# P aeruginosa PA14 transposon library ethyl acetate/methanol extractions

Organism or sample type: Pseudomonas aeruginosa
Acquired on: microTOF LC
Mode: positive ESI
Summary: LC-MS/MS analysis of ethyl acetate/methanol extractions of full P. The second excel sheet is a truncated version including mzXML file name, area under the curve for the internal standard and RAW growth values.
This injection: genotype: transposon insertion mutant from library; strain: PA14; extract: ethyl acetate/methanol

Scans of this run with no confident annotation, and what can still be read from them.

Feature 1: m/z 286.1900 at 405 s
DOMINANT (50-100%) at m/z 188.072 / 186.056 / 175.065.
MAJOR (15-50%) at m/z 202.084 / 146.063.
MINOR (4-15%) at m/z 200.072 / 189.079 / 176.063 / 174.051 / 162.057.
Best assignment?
Reads as calcium adduct ion (CaC17H28N+).

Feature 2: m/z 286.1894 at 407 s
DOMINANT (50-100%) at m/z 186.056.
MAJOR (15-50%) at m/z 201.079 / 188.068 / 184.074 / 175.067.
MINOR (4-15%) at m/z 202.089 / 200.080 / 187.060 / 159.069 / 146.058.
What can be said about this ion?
Reads as calcium adduct ion (CaC15H29NNa+).

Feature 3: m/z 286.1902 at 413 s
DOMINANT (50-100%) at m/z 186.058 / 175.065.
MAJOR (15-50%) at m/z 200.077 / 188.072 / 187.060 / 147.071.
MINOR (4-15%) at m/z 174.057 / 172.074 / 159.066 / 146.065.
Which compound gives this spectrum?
Reads as calcium adduct ion (CaC17H28N+).

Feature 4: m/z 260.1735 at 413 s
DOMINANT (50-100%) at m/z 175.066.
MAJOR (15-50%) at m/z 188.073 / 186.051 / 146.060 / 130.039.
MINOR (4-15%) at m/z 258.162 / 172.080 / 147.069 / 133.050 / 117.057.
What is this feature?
Reads as calcium adduct ion (CaC15H26N+). A better scan would help confirm this.

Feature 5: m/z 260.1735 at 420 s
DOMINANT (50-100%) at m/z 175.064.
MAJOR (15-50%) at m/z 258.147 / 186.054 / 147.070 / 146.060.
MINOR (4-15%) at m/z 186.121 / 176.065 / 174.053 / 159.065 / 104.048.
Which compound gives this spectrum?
Reads as calcium adduct ion (CaC15H26N+). A better scan would help confirm this.

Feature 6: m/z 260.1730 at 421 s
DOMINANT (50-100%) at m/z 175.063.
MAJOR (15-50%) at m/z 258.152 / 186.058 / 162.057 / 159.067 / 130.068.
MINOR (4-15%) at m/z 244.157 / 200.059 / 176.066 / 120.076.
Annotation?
Reads as calcium adduct ion (CaC15H26N+). A better scan would help confirm this.

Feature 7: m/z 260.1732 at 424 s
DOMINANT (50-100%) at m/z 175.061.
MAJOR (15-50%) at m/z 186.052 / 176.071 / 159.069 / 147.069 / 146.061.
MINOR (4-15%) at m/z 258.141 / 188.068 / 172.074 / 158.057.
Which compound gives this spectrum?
Reads as calcium adduct ion (CaC15H26N+). A better scan would help confirm this.

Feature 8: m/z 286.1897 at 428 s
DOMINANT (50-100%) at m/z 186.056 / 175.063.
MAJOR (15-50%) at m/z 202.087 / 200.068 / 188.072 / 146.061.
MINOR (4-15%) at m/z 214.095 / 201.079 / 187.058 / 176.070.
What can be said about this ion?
Reads as calcium adduct ion (CaC15H29NNa+).

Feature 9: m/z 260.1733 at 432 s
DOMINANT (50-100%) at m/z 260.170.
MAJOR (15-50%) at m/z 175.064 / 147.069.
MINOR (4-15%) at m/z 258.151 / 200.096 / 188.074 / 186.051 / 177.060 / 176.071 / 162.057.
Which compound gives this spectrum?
Reads as calcium adduct ion (CaC15H26N+). A better scan would help confirm this.

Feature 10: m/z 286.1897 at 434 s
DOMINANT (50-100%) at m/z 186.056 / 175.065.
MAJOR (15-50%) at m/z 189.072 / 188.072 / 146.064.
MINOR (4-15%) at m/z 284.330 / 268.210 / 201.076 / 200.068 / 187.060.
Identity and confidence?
Reads as calcium adduct ion (CaC17H28N+).

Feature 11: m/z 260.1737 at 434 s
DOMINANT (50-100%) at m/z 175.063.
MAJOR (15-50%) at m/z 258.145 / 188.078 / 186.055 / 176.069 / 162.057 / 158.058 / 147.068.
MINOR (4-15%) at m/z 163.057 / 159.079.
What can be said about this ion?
Reads as calcium adduct ion (CaC15H26N+). A better scan would help confirm this.

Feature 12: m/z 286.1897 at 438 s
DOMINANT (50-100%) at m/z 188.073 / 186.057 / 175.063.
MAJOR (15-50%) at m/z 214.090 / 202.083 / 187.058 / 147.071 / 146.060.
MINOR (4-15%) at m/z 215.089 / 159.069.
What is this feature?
Reads as calcium adduct ion (CaC15H29NNa+).

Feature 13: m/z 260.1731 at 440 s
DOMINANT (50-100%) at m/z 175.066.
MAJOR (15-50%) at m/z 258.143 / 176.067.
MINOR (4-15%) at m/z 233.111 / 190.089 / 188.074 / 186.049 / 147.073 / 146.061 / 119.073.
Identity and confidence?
Reads as calcium adduct ion (CaC15H26N+). A better scan would help confirm this.

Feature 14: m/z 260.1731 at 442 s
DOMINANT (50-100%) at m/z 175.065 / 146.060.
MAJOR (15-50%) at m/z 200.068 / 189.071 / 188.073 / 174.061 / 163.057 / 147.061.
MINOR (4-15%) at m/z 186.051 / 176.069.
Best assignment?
Reads as calcium adduct ion (CaC15H26N+). A better scan would help confirm this.
